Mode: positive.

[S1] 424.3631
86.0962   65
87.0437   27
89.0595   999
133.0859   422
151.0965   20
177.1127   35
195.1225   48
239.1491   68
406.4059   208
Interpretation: Tentatively Laureth-5, CCCCCCCCCCCCOCCOCCOCCOCCOCCO or a related isomer (C22H46O6, [M+NH4]+). RT 994 s.
Assigned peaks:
  239.1491 C10H23O6+ (C12H27N lost)
  195.1225 C8H19O5+
Candidates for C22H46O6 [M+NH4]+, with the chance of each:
  Laureth-5, CCCCCCCCCCCCOCCOCCOCCOCCOCCO: 0.67
  CCCCCCCCCCC(C)OCCOCCOCCOCCOCCO: 0.06
  other: 0.27

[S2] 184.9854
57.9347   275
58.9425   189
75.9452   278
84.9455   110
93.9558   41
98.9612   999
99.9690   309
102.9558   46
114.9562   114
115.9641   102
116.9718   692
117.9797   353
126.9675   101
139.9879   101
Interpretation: Likely inorganic or metal-containing ion. RT 997 s.

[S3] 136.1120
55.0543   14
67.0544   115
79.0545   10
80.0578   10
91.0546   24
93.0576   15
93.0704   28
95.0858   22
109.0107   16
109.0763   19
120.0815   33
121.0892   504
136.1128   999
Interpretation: Tentative composition C9H14N+. The call may need more than this one scan. RT 1002 s.
Assigned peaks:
  136.1128 precursor
  121.0892 C8H11N+•
  120.0815 C8H10N+ (CH4 lost)
  95.0858 C7H11+ (C2H3N lost)
  93.0704 C7H9+ (C2H5N lost)
  91.0546 C7H7+ (C2H7N lost)
  67.0544 C5H7+ (C4H7N lost)

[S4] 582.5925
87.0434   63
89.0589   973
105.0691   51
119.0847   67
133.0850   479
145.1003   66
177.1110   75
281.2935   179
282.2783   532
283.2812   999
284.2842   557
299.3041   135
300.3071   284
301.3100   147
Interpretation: Tentative composition C36H76N3O2+. This scan alone may not settle the call. RT 994 s.
Assigned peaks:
  301.3100 C19H41O2+
  299.3041 C18H39N2O+
  282.2783 C18H36NO+
  281.2935 C18H37N2+
  145.1003 C11H13+
  119.0847 C9H11+
  105.0691 C8H9+
  87.0434 C4H7O2+

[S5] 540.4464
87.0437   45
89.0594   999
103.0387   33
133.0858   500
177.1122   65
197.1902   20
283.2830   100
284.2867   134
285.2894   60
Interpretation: Tentatively CCCCCCCCCCCCCCOCCOCCOCCOCCOCCOCCOCCO or a related isomer (C28H58O8, [M+NH4]+). Class: Organooxygen compounds. This scan alone may not settle the call. RT 990 s.
Assigned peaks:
  87.0437 C4H7O2+
Candidates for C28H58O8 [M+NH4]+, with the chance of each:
  CCCCCCCCCCCCCCOCCOCCOCCOCCOCCOCCOCCO: 0.53
  other: 0.47

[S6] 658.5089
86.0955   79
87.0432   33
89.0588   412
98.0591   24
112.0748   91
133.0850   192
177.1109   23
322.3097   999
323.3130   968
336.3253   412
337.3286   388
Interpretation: Tentative composition C33H72NO11+. Class: Organooxygen compounds. This scan alone may not settle the call. RT 982 s.
Assigned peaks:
  336.3253 C22H42NO+
  322.3097 C21H40NO+
  133.0850 C6H13O3+
  89.0588 C4H9O2+

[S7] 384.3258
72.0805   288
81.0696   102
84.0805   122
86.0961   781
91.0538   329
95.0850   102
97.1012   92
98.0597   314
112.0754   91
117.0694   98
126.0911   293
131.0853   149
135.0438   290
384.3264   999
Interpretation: A weak lead: FA 22:5 amide of pyrrolidine, C26H41NO, [M+H]+. This scan alone may not settle the call. RT 977 s.
Assigned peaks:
  384.3264 precursor
  131.0853 C10H11+
  126.0911 C7H12NO+
  117.0694 C9H9+
  112.0754 C6H10NO+
  98.0597 C5H8NO+
  97.1012 C7H13+
  95.0850 C7H11+
  91.0538 C7H7+
  86.0961 C5H12N+
  84.0805 C5H10N+
  81.0696 C6H9+
  72.0805 C4H10N+

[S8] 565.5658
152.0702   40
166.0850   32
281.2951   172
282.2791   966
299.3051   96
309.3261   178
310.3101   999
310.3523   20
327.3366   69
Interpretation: Likely N-[2-(hexadecanoylamino)ethyl]octadecanamide, CCCCCCCCCCCCCCCCCC(=O)NCCNC(=O)CCCCCCCCCCCCCCC or a close isomer (C36H72N2O2, [M+H]+). Class: Fatty Acyls. RT 980 s.
Assigned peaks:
  327.3366 C20H43N2O+
  310.3101 C20H40NO+
  309.3261 C20H41N2+
  299.3051 C18H39N2O+
  282.2791 C18H36NO+
  281.2951 C18H37N2+
Candidates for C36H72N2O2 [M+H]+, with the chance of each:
  N-[2-(hexadecanoylamino)ethyl]octadecanamide, CCCCCCCCCCCCCCCCCC(=O)NCCNC(=O)CCCCCCCCCCCCCCC: 0.73
  other: 0.27

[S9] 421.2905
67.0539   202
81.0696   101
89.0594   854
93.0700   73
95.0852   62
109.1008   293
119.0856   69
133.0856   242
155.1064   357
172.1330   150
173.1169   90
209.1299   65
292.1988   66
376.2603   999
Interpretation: By mass alone: 173.1169 C9H17O3+, 172.1330 C9H18NO2+, 155.1064 C9H15O2+, 133.0856 C6H13O3+, 119.0856 C9H11+, 109.1008 C8H13+, 95.0852 C7H11+, 93.0700 C7H9+, 89.0594 C4H9O2+, 81.0696 C6H9+, 67.0539 C5H7+. Often a marker: 133.0856 (polyethylene glycol unit), 89.0594 (polyethylene glycol unit); isomers are possible. Formula: undetermined. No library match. RT 979 s.

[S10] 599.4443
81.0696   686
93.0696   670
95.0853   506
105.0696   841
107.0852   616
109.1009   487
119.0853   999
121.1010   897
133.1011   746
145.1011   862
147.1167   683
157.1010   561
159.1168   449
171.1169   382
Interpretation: By mass alone: 171.1169 C13H15+, 159.1168 C12H15+, 157.1010 C12H13+, 147.1167 C11H15+, 145.1011 C11H13+, 133.1011 C10H13+, 121.1010 C9H13+, 119.0853 C9H11+, 109.1009 C8H13+, 107.0852 C8H11+, 105.0696 C8H9+, 95.0853 C7H11+, 93.0696 C7H9+, 81.0696 C6H9+. Ranked ion formulas (unconfirmed): C41H59O3+, score 0.32; C34H64O6P+, score 0.26. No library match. RT 999 s.

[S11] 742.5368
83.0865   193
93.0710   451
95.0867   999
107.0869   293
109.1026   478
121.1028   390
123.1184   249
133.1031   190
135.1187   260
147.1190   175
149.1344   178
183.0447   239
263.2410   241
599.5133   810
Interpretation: Ion formula C41H77NO8P+; adduct and structure open. RT 999 s.

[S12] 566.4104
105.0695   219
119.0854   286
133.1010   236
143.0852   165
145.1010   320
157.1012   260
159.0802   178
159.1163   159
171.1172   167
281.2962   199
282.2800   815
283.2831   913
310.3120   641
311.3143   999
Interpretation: By mass alone: 159.1163 C12H15+, 157.1012 C12H13+, 145.1010 C11H13+, 143.0852 C11H11+, 133.1010 C10H13+, 119.0854 C9H11+, 105.0695 C8H9+. Formula: undetermined. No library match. RT 973 s.

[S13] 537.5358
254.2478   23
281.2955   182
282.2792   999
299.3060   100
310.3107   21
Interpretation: Likely N-[2-(hexadecanoylamino)ethyl]hexadecanamide, CCCCCCCCCCCCCCCC(=O)NCCNC(=O)CCCCCCCCCCCCCCC or a close isomer (C34H68N2O2, [M+H]+). Class: Fatty Acyls. RT 990 s.
Assigned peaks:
  299.3060 C18H39N2O+
  282.2792 C18H36NO+
  281.2955 C18H37N2+
Candidates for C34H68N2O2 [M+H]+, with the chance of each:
  N-[2-(hexadecanoylamino)ethyl]hexadecanamide, CCCCCCCCCCCCCCCC(=O)NCCNC(=O)CCCCCCCCCCCCCCC: 0.73
  2-hexyl-N-[2-(2-hexyldecanoylamino)ethyl]decanamide, CCCCCCCCC(CCCCCC)C(=O)NCCNC(=O)C(CCCCCC)CCCCCCCC: 0.04
  other: 0.23

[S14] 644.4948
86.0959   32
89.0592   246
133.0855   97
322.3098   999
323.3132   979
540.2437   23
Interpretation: Tentative composition C32H70NO11+. RT 987 s.
Assigned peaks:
  322.3098 C21H40NO+
  133.0855 C6H13O3+
  89.0592 C4H9O2+

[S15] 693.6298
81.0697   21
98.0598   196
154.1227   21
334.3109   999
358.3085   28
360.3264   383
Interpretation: A weak lead: FA 18:1 amide of pyrrolidine, C22H41NO, [2M+Na]+. Another ion of the same compound would help confirm this. RT 982 s.
Assigned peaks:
  360.3264 C24H42NO+
  334.3109 C22H40NO+
  98.0598 C5H8NO+

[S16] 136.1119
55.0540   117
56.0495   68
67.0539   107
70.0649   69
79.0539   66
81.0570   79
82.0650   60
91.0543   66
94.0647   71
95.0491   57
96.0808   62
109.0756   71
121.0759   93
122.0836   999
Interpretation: Tentative composition C9H14N+. Some main peaks are unassigned, so the spectrum may be mixed. RT 976 s.

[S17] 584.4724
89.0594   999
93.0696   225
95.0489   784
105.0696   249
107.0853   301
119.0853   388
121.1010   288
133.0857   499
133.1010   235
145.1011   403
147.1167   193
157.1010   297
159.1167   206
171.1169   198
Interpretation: Tentatively CCCCCCCCCCCCCCOCCOCCOCCOCCOCCOCCOCCOCCO or a related isomer (C30H62O9, [M+NH4]+). Class: Organooxygen compounds. This scan alone may not settle the call. RT 986 s.
Assigned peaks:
  171.1169 C13H15+
  159.1167 C12H15+
  157.1010 C12H13+
  147.1167 C11H15+
  145.1011 C11H13+
  133.1010 C10H13+
  133.0857 C6H13O3+
  121.1010 C9H13+
  119.0853 C9H11+
  107.0853 C8H11+
  105.0696 C8H9+
  95.0489 C6H7O+
  93.0696 C7H9+
  89.0594 C4H9O2+
Candidates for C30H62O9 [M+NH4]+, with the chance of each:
  CCCCCCCCCCCCCCOCCOCCOCCOCCOCCOCCOCCOCCO: 0.52
  CCCCCCCCCCCCOCC(C)OCC(C)OCCOCCOCCOCCOCCOCCO: 0.05
  other: 0.43

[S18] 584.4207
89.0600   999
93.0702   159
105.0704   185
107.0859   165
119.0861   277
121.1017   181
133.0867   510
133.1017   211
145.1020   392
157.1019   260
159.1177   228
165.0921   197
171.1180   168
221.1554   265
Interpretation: By mass alone: 93.0702 C7H9+, 89.0600 C4H9O2+. Often a marker: 89.0600 (polyethylene glycol unit); isomers are possible. Formula: undetermined. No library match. RT 978 s.

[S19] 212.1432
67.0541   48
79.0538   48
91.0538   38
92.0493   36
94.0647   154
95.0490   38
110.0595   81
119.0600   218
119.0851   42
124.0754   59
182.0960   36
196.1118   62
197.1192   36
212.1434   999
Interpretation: Tentative composition C15H18N+. RT 979 s.
Assigned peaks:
  212.1434 precursor
  197.1192 C14H15N+•
  196.1118 C14H14N+ (CH4 lost)
  182.0960 C13H12N+ (C2H6 lost)
  119.0851 C9H11+ (C6H7N lost)
  94.0647 C6H8N+ (C9H10 lost)
  92.0493 C6H6N+ (C9H12 lost)
  91.0538 C7H7+ (C8H11N lost)
  79.0538 C6H7+ (C9H11N lost)
  67.0541 C5H7+ (C10H11N lost)

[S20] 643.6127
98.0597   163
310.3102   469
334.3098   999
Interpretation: A weak lead: FA 16:1 amide of piperidine, C21H39NO, [2M+H]+. Another ion of the same compound would help confirm this. RT 980 s.
Assigned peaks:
  334.3098 C22H40NO+
  310.3102 C20H40NO+
  98.0597 C5H8NO+

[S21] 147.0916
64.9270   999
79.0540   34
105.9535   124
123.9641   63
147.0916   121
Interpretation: Tentative composition C9H11N2+. The call may need more than this one scan. Some main peaks are unassigned, so the spectrum may be mixed. RT 1000 s.

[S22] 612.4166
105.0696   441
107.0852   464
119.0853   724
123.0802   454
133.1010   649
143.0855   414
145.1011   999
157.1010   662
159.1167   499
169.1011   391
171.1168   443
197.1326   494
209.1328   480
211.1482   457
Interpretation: By mass alone: 171.1168 C13H15+, 169.1011 C13H13+, 159.1167 C12H15+, 157.1010 C12H13+, 145.1011 C11H13+, 143.0855 C11H11+, 133.1010 C10H13+, 123.0802 C8H11O+, 119.0853 C9H11+, 107.0852 C8H11+, 105.0696 C8H9+. Formula: undetermined. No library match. RT 1000 s.

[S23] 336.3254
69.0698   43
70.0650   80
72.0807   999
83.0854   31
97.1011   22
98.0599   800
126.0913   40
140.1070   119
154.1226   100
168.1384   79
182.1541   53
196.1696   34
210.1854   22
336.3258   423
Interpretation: Likely formula C22H41NO ([M+H]+, ion C22H42NO+). RT 983 s.
Assigned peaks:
  336.3258 precursor
  182.1541 C11H20NO+ (C11H22 lost)
  168.1384 C10H18NO+ (C12H24 lost)
  154.1226 C9H16NO+ (C13H26 lost)
  140.1070 C8H14NO+ (C14H28 lost)
  98.0599 C5H8NO+
  72.0807 C4H10N+
  70.0650 C4H8N+
  69.0698 C5H9+

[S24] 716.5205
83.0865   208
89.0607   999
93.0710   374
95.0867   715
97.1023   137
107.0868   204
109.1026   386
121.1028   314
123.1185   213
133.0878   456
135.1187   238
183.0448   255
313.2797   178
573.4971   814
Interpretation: Tentative composition C39H75NO8P+. RT 983 s.

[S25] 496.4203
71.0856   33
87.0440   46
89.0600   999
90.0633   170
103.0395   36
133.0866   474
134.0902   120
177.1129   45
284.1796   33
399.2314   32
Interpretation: Tentative composition C26H58NO7+. RT 997 s.
Assigned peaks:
  87.0440 C4H7O2+
Candidates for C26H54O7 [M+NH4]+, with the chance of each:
  3,6,9,12,15,18-Hexaoxadotriacontan-1-ol, CCCCCCCCCCCCCCOCCOCCOCCOCCOCCOCCO: 0.27
  CCCCCCCCCCCCC(C)OCCOCCOCCOCCOCCOCCO (in silico): 0.06
  other: 0.67

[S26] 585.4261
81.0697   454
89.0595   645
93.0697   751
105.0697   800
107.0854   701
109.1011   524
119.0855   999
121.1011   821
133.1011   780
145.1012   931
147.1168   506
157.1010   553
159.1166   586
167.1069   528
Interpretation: By mass alone: 167.1069 C10H15O2+, 159.1166 C12H15+, 157.1010 C12H13+, 147.1168 C11H15+, 145.1012 C11H13+, 133.1011 C10H13+, 121.1011 C9H13+, 119.0855 C9H11+, 109.1011 C8H13+, 107.0854 C8H11+, 105.0697 C8H9+, 93.0697 C7H9+, 89.0595 C4H9O2+, 81.0697 C6H9+. Often a marker: 89.0595 (polyethylene glycol unit); isomers are possible. Formula: undetermined. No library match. RT 1001 s.

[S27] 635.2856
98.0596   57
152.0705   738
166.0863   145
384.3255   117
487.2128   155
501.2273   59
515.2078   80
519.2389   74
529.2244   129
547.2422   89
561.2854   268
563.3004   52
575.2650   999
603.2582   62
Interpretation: Likely formula C37H38N4O6 ([M+H]+, ion C37H39N4O6+). RT 996 s.
Assigned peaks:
  603.2582 C36H35N4O5+ (CH4O lost)
  575.2650 C35H35N4O4+ (C2H4O2 lost)
  563.3004 C35H39N4O3+ (C2O3 lost)
  561.2854 C35H37N4O3+ (C2H2O3 lost)
  519.2389 C32H31N4O3+ (C5H8O3 lost)
  515.2078 C32H27N4O3+ (C5H12O3 lost)
  487.2128 C31H27N4O2+ (C6H12O4 lost)
  166.0863 C9H12NO2+
  152.0705 C8H10NO2+
  98.0596 C5H8NO+
Candidates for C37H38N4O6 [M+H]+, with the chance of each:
  C=Cc1c(C)c2cc3[nH]c(cc4nc(c(CC(=O)OC)c5nc(cc1[nH]2)C(C)=C5C(=O)OC)C(CCC(=O)OC)=C4C)c(C)c3C=C: 0.21
  other: 0.79

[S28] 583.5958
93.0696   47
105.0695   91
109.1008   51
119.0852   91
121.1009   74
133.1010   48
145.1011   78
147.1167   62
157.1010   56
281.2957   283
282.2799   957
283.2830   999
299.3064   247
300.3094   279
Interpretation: By mass alone: 157.1010 C12H13+, 147.1167 C11H15+, 145.1011 C11H13+, 121.1009 C9H13+, 119.0852 C9H11+, 109.1008 C8H13+, 105.0695 C8H9+. Formula: undetermined. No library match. RT 1002 s.

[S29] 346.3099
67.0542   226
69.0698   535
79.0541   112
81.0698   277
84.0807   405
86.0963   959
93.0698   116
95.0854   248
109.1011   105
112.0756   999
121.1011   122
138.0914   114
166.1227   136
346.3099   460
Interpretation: Likely formula C23H39NO ([M+H]+, ion C23H40NO+). Class: Piperidines. RT 975 s.
Assigned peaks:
  346.3099 precursor
  166.1227 C10H16NO+ (C13H24 lost)
  138.0914 C8H12NO+
  121.1011 C9H13+
  112.0756 C6H10NO+
  109.1011 C8H13+
  95.0854 C7H11+
  93.0698 C7H9+
  86.0963 C5H12N+
  84.0807 C5H10N+
  81.0698 C6H9+
  79.0541 C6H7+
  69.0698 C5H9+
  67.0542 C5H7+

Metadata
Organism or sample type: Piper
Mass spectrometer: Orbitrap ID-X
Preparation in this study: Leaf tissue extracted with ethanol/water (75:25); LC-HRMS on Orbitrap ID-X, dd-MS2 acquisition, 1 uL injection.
Extract: ethanol/water 75:25
Method: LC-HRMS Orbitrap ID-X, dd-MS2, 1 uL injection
Material: leaf
Title: Piper Plants LC-HRMS Screening
Tags: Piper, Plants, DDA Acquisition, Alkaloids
